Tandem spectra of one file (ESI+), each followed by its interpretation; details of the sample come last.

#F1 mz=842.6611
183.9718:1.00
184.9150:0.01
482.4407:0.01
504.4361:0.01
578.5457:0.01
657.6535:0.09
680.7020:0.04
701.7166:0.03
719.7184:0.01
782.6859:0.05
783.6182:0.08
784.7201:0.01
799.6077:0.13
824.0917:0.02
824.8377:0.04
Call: Tentative composition C48H93NO8P+. A better scan would help confirm this. Some main peaks are unassigned, so the spectrum may be mixed. tR 62.5 min.

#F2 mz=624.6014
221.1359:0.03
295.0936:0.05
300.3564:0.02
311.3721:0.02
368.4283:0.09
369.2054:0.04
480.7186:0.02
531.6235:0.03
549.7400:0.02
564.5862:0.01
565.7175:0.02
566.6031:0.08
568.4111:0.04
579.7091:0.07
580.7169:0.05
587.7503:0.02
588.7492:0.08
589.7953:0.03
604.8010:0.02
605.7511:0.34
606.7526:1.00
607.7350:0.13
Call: Likely inorganic or metal-containing ion. Confidence 0.65. tR 61.7 min.

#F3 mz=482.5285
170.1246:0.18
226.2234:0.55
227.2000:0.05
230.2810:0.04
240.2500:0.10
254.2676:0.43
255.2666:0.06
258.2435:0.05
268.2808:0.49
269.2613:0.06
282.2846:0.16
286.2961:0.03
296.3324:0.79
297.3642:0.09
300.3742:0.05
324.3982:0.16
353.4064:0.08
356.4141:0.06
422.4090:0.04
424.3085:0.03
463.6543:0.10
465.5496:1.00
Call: Composition C32H68NO+; not identified further. A better scan would help confirm this. Some main peaks are unassigned, so the spectrum may be mixed. tR 61.9 min.

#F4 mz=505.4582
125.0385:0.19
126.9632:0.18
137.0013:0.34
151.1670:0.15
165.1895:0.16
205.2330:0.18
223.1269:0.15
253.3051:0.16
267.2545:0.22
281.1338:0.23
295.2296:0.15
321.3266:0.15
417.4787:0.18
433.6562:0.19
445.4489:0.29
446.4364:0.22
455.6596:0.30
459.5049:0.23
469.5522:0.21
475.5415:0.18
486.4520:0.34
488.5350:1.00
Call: Tentative composition C31H62NaO3+. Another ion of the same compound would help confirm this. tR 62.6 min.

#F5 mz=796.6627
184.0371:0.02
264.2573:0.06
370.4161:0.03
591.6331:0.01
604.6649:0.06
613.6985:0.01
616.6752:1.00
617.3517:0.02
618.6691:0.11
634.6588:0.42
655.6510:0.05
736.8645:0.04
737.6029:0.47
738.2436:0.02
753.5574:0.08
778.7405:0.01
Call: Ion C47H90NO8+, likely [M+H]+ of C47H89NO8; structure open. A better scan would help confirm this. Confidence 0.92. tR 61.6 min.
Peak assignments: 616.6752: C43H86N+ loss of C4H4O8

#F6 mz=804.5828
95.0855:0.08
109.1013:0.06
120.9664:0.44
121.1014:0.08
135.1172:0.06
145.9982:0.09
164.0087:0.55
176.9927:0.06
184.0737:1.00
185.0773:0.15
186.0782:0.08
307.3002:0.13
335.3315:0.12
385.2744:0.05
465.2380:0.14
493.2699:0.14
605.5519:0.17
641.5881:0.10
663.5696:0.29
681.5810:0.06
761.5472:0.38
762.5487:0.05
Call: Tentative composition C45H84NNaO7P+. Confidence 0.74. tR 62.1 min.
Peak assignments: 761.5472: C43H79NaO7P+ loss of C2H5N; 663.5696: C43H76NaO3+ loss of C2H8NO4P; 641.5881: C43H77O3+ loss of C2H7NNaO4P; 605.5519: C39H73O4+ loss of C6H11NNaO3P; 493.2699: C25H43NaO6P+; 465.2380: C23H39NaO6P+; 385.2744: C25H37O3+; 335.3315: C23H43O+; 307.3002: C21H39O+; 176.9927: C3H7NaO5P+; 164.0087: C2H8NNaO4P+; 145.9982: C2H6NNaO3P+; 135.1172: C10H15+; 121.1014: C9H13+; 109.1013: C8H13+; 95.0855: C7H11+

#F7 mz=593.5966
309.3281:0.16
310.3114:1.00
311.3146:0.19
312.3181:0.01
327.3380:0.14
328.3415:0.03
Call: Likely CCCCCCCCCCCCCCCCCC(=O)NCCNC(=O)CCCCCCCCCCCCCCCCC or a close isomer (C38H76N2O2, [M+H]+). Likely class: Fatty Acyls. Confidence 0.75. tR 62.6 min.
Chance of each structure for C38H76N2O2 [M+H]+: 0.75 CCCCCCCCCCCCCCCCCC(=O)NCCNC(=O)CCCCCCCCCCCCCCCCC; 0.25 not listed
Peak assignments: 327.3380: C20H43N2O+; 310.3114: C20H40NO+; 309.3281: C20H41N2+

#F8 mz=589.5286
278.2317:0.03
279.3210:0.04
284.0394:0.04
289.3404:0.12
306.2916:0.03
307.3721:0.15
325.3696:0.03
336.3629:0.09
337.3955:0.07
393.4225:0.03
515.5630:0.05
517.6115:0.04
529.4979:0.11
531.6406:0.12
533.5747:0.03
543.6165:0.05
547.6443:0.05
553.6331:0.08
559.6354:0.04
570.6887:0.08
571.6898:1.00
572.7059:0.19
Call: Tentative composition C37H69N2O3+. Another ion of the same compound would help confirm this. tR 62.3 min.

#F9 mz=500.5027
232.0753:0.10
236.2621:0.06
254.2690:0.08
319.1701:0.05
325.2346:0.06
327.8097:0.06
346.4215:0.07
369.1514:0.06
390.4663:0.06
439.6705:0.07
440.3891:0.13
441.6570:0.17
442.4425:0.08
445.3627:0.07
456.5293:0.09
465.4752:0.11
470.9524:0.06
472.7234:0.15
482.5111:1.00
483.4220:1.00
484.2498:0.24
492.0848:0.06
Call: Tentative composition C31H66NO3+. A better scan would help confirm this. Some main peaks are unassigned, so the spectrum may be mixed. tR 62.7 min.

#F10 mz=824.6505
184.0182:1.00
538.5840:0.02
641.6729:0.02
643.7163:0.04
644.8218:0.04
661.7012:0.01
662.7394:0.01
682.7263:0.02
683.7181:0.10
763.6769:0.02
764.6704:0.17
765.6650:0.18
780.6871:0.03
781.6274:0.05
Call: Tentative composition C48H91NO7P+. A better scan would help confirm this. Some main peaks are unassigned, so the spectrum may be mixed. tR 61.6 min.

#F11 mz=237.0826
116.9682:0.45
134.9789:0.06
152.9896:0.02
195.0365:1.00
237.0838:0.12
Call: Reads as calcium adduct ion (CaC8H21O3S+). Confidence 0.93. tR 61.9 min.

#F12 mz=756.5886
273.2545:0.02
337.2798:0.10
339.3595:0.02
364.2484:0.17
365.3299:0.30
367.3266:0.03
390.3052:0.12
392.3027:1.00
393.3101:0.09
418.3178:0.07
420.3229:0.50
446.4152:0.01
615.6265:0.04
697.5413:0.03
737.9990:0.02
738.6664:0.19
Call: Tentative composition C43H83NO7P+. tR 61.7 min.

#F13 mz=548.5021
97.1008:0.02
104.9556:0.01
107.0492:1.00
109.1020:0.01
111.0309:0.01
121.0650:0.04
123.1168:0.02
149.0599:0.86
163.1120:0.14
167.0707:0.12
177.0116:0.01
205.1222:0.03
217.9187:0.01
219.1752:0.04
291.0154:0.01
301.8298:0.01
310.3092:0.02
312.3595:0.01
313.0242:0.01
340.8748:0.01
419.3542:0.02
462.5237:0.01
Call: Likely Irganox 1076, CCCCCCCCCCCCCCCCCCOC(=O)CCc1cc(C(C)(C)C)c(O)c(C(C)(C)C)c1 or a close isomer (C35H62O3, [M+NH4]+). Likely class: Fatty Acyls. Confidence 0.81. tR 62.1 min.
Chance of each structure for C35H62O3 [M+NH4]+: 0.81 Irganox 1076, CCCCCCCCCCCCCCCCCCOC(=O)CCc1cc(C(C)(C)C)c(O)c(C(C)(C)C)c1; 0.19 not listed
Peak assignments: 167.0707: C9H11O3+; 163.1120: C11H15O+; 149.0599: C9H9O2+; 121.0650: C8H9O+; 107.0492: C7H7O+

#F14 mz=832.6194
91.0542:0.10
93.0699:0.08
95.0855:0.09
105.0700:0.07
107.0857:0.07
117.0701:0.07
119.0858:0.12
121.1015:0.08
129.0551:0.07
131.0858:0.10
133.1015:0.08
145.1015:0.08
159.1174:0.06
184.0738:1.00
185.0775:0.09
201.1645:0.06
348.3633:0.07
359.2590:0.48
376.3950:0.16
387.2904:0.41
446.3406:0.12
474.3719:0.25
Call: Tentative composition C49H87NO7P+. Confidence 0.59. tR 62.0 min.
Peak assignments: 474.3719: C26H53NO4P+; 446.3406: C24H49NO4P+; 387.2904: C25H39O3+; 376.3950: C26H50N+; 359.2590: C23H35O3+; 348.3633: C24H46N+; 201.1645: C15H21+; 184.0738: C5H15NO4P+; 159.1174: C12H15+; 145.1015: C11H13+; 133.1015: C10H13+; 131.0858: C10H11+; 129.0551: C6H9O3+; 121.1015: C9H13+; 119.0858: C9H11+; 117.0701: C9H9+; 107.0857: C8H11+; 105.0700: C8H9+; 95.0855: C7H11+; 93.0699: C7H9+; 91.0542: C7H7+

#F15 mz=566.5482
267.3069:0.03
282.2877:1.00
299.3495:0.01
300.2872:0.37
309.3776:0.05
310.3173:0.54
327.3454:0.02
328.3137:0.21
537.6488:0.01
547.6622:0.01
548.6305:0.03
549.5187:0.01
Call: Tentative composition C36H72NO3+. A better scan would help confirm this. Some main peaks are unassigned, so the spectrum may be mixed. tR 61.7 min.

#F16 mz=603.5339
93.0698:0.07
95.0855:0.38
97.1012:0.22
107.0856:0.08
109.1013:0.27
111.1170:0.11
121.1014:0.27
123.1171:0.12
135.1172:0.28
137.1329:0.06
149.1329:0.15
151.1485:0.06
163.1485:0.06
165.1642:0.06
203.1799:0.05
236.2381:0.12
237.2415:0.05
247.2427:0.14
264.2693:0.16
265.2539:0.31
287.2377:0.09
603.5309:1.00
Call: Formula candidates: C39H71O4+ 0.77. If right, neutral C39H70O4, [M+H]+. Assuming C39H71O4+: assigned ions: 287.2377 C20H31O+, 265.2539 C18H33O+, 247.2427 C18H31+, 203.1799 C15H23+, 165.1642 C12H21+, 163.1485 C12H19+, 151.1485 C11H19+, 149.1329 C11H17+, 137.1329 C10H17+, 135.1172 C10H15+, 123.1171 C9H15+, 121.1014 C9H13+, 111.1170 C8H15+, 109.1013 C8H13+, 107.0856 C8H11+, 97.1012 C7H13+, 95.0855 C7H11+, 93.0698 C7H9+. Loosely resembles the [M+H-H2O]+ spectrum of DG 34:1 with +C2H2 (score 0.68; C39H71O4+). tR 61.7 min.

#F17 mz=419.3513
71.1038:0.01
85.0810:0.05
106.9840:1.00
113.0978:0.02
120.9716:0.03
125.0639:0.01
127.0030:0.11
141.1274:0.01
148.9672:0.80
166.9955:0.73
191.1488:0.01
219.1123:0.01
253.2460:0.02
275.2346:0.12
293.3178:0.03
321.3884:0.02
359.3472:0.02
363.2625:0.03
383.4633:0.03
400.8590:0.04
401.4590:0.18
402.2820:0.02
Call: Composition C27H47O3+; not identified further. A better scan would help confirm this. Some main peaks are unassigned, so the spectrum may be mixed. tR 62.3 min.

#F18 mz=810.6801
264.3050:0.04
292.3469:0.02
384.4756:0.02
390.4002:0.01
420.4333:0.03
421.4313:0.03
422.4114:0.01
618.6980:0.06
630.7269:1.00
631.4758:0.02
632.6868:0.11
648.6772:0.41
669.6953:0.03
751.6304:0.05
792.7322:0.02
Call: Tentative composition C48H92NO8+. Some main peaks are unassigned, so the spectrum may be mixed. tR 62.6 min.

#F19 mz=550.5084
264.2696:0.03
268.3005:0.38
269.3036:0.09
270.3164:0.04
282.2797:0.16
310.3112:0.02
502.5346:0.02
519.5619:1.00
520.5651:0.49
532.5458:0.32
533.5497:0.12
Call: Tentative composition C35H66NO3+. The selected precursor is its M+2 isotope peak. tR 62.3 min.

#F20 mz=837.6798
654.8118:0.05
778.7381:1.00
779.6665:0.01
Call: Composition C47H95N2NaO6P+; not identified further. A better scan would help confirm this. Some main peaks are unassigned, so the spectrum may be mixed. tR 61.6 min.

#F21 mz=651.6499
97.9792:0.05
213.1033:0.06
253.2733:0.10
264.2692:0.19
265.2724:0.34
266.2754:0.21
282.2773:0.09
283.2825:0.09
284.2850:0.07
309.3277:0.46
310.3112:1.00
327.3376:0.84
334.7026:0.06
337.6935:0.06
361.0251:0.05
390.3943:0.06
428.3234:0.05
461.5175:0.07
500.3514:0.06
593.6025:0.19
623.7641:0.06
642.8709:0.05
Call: Likely inorganic or metal-containing ion. A better scan would help confirm this. Confidence 0.78. tR 62.7 min.

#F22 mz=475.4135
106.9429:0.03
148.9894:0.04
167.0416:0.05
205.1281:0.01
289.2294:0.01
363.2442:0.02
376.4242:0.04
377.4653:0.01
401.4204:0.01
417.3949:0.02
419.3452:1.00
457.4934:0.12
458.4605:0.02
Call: Tentative composition C31H55O3+. A better scan would help confirm this. Some main peaks are unassigned, so the spectrum may be mixed. tR 62.2 min.

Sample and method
Organism or sample type: Homo sapiens
Acquired on: LTQ Orbitrap Velos
Method: lipidomics, positive mode
Time: 12 hours
Material: Calu-3 2B4 cells
Treatment: MERS-CoV delta4b mutant infection
Study: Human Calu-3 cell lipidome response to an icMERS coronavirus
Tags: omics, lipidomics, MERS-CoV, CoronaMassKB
